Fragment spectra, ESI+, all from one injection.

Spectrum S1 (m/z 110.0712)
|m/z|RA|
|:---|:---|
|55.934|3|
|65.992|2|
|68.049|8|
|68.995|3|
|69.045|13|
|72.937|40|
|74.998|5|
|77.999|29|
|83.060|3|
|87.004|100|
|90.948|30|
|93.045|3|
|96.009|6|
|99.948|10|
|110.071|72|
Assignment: Ion formula probably C5H8N3+. This scan alone may not settle the call. Much of the strong signal is not assigned to this ion. Elutes at 8.6 min. Energy setting: 35.

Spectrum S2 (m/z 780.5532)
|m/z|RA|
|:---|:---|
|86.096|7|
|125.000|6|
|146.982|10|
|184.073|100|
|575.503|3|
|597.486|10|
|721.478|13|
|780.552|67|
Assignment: Ion formula probably C42H80NNaO8P+. Elutes at 8.9 min. Energy setting: 35.
Fragment ions: 86.096: C5H12N+; 146.982: C2H5NaO4P+; 721.478: C39H71NaO8P+ (C3H9N lost); 780.552: C42H80NNaO8P+ precursor

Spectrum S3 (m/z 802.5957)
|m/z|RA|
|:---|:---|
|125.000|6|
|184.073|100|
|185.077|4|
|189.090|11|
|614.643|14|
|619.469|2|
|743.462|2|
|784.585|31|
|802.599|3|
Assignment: Likely the lipid PC 36:2;O (C44H84NO9P, [M+H]+). Elutes at 8.9 min. Energy setting: 35.
Fragment ions: 125.000: C2H6O4P+; 184.073: C5H15NO4P+; 189.090: C12H13O2+; 784.585: C44H83NO8P+ (H2O lost); 802.599: C44H85NO9P+ precursor

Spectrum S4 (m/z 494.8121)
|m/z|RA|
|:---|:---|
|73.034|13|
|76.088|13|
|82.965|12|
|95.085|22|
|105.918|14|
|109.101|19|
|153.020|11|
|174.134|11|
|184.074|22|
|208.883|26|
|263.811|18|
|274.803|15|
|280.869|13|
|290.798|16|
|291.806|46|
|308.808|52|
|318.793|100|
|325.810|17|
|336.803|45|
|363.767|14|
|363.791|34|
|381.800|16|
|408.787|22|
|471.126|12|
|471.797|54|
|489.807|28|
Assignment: Reads as inorganic or metal-containing ion. Elutes at 9.4 min. Energy setting: 35.

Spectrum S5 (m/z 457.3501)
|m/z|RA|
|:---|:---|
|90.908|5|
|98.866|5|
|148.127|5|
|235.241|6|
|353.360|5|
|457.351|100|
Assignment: The ion is C24H50NaO6+. This ion alone may not settle the call. Elutes at 10.3 min. Energy setting: 35.

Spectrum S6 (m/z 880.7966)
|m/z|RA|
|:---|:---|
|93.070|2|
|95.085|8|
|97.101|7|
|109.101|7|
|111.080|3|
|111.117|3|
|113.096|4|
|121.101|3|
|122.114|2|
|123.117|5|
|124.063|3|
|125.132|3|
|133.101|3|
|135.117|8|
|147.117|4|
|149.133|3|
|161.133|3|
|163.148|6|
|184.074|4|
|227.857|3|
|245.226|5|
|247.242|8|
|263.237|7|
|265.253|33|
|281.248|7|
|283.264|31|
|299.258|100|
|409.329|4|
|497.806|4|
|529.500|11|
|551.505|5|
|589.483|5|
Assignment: Fragments with one fitting formula: 163.148 C12H19+, 135.117 C10H15+, 109.101 C8H13+, 97.101 C7H13+, 95.085 C7H11+. Elutes at 10.5 min. Energy setting: 35.

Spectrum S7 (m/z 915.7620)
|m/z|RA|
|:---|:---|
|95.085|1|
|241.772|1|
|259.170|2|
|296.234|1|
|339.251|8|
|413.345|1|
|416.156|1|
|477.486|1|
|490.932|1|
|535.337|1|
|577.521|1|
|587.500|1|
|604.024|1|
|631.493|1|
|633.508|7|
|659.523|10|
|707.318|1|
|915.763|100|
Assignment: Ion formula probably C55H104NaO8+. Elutes at 10.7 min. Energy setting: 35.
Fragment ions: 95.085: C7H11+; 259.170: C17H23O2+; 339.251: C18H36NaO4+; 577.521: C37H69O4+; 587.500: C36H68NaO4+; 631.493: C37H68NaO6+; 659.523: C39H72NaO6+; 915.763: C55H104NaO8+ precursor

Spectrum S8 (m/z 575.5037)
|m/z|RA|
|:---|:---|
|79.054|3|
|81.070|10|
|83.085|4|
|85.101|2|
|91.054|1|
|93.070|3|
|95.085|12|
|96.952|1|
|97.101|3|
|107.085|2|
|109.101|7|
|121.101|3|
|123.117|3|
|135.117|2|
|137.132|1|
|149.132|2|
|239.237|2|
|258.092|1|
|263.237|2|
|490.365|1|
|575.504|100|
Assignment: Ion formula probably C37H67O4+. The call may need more than this one scan. Elutes at 11.8 min. Energy setting: 35.
Fragment ions: 79.054: C6H7+; 81.070: C6H9+; 83.085: C6H11+; 85.101: C6H13+; 91.054: C7H7+; 93.070: C7H9+; 95.085: C7H11+; 97.101: C7H13+; 107.085: C8H11+; 109.101: C8H13+; 121.101: C9H13+; 123.117: C9H15+; 135.117: C10H15+; 137.132: C10H17+; 149.132: C11H17+; 239.237: C16H31O+; 263.237: C18H31O+; 575.504: C37H67O4+ precursor

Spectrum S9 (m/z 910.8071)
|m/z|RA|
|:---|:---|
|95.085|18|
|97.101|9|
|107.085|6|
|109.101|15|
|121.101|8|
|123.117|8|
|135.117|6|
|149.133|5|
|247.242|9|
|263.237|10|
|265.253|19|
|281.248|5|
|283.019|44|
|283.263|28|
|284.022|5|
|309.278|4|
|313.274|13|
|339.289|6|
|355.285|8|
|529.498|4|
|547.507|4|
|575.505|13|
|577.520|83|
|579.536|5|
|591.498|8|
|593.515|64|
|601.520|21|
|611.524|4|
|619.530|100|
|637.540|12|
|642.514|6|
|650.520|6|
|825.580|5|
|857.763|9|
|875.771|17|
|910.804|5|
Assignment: The ion is C55H108NO8+. Elutes at 11.9 min. Energy setting: 35.
Fragment ions: 95.085: C7H11+; 97.101: C7H13+; 107.085: C8H11+; 109.101: C8H13+; 121.101: C9H13+; 123.117: C9H15+; 135.117: C10H15+; 149.133: C11H17+; 247.242: C18H31+; 263.237: C18H31O+; 265.253: C18H33O+; 281.248: C18H33O2+; 283.263: C18H35O2+; 309.278: C20H37O2+; 313.274: C19H37O3+; 339.289: C21H39O3+; 355.285: C21H39O4+; 547.507: C36H67O3+; 577.520: C37H69O4+; 579.536: C37H71O4+; 593.515: C37H69O5+; 611.524: C37H71O6+; 637.540: C39H73O6+; 875.771: C55H103O7+ (H2O + NH3 lost); 910.804: C55H108NO8+ precursor

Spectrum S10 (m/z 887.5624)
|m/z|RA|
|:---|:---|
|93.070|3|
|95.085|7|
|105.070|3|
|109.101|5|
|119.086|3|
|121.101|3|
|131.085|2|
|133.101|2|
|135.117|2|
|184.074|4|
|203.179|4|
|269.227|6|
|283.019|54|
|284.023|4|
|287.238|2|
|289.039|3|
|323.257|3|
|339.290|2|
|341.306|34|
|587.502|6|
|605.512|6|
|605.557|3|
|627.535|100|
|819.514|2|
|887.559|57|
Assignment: Ion formula probably C47H84O13P+. Elutes at 12.0 min. Energy setting: 35.
Fragment ions: 95.085: C7H11+; 109.101: C8H13+; 203.179: C15H23+; 269.227: C20H29+; 341.306: C21H41O3+; 587.502: C38H67O4+; 605.512: C38H69O5+; 627.535: C41H71O4+; 887.559: C47H84O13P+ precursor

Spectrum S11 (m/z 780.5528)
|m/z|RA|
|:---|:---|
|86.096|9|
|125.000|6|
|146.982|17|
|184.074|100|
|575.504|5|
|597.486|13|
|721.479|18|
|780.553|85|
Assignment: Ion formula probably C42H80NNaO8P+. Class: Glycerophospholipids. Elutes at 12.0 min. Energy setting: 35.
Fragment ions: 86.096: C5H12N+; 146.982: C2H5NaO4P+; 575.504: C37H67O4+; 721.479: C39H71NaO8P+ (C3H9N lost); 780.553: C42H80NNaO8P+ precursor

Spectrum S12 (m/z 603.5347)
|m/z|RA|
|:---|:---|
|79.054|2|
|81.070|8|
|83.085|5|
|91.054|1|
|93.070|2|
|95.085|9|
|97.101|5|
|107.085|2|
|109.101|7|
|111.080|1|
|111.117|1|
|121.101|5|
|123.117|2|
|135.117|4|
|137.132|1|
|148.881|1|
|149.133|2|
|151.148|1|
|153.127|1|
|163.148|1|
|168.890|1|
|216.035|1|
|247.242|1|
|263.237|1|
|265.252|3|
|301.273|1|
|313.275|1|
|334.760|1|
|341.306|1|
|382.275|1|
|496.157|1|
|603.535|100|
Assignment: Likely formula C39H72O5 ([M+H-H2O]+, ion C39H71O4+). Elutes at 12.0 min. Energy setting: 35.
Fragment ions: 79.054: C6H7+; 81.070: C6H9+; 83.085: C6H11+; 91.054: C7H7+; 93.070: C7H9+; 95.085: C7H11+; 97.101: C7H13+; 107.085: C8H11+; 109.101: C8H13+; 111.080: C7H11O+; 111.117: C8H15+; 121.101: C9H13+; 123.117: C9H15+; 135.117: C10H15+; 137.132: C10H17+; 149.133: C11H17+; 151.148: C11H19+; 153.127: C10H17O+; 163.148: C12H19+; 247.242: C18H31+; 263.237: C18H31O+; 265.252: C18H33O+; 301.273: C18H37O3+; 341.306: C21H41O3+; 603.535: C39H71O4+ precursor

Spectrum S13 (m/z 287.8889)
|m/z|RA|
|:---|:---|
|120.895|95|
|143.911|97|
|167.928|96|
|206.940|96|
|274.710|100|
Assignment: Reads as inorganic or metal-containing ion. Elutes at 12.1 min. Energy setting: 35.

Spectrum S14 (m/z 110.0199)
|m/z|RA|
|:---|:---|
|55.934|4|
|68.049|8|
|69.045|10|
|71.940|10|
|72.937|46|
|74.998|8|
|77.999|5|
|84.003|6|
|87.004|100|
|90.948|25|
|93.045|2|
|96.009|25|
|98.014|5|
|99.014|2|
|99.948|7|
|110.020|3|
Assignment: No confident match or formula. The spectrum may be mixed. Elutes at 12.1 min. Energy setting: 35.

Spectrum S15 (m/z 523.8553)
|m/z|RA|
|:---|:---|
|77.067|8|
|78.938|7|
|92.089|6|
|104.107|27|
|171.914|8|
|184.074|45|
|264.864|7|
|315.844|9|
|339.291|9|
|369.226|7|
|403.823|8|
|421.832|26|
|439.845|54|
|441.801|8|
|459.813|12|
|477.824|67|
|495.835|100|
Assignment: Reads as inorganic or metal-containing ion. Elutes at 12.1 min. Energy setting: 35.

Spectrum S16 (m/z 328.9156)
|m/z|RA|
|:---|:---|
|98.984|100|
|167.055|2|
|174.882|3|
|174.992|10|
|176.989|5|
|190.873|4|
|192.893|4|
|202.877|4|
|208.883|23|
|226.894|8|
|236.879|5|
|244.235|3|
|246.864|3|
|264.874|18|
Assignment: Reads as inorganic or metal-containing ion. Elutes at 12.1 min. Energy setting: 35.

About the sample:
Organism: Homo sapiens
Instrument: Thermo Orbitrap Fusion Lumos Tribrid
Study design: Pre-infusion CD19 CAR-T cell products from leukemia patients were profiled by untargeted metabolomics. The design compares products from patients with long-term versus short-term clinical response.
Clinical group: leukemia
Material: pre-infusion CD19 CAR-T cells
Method: reversed-phase positive mode
This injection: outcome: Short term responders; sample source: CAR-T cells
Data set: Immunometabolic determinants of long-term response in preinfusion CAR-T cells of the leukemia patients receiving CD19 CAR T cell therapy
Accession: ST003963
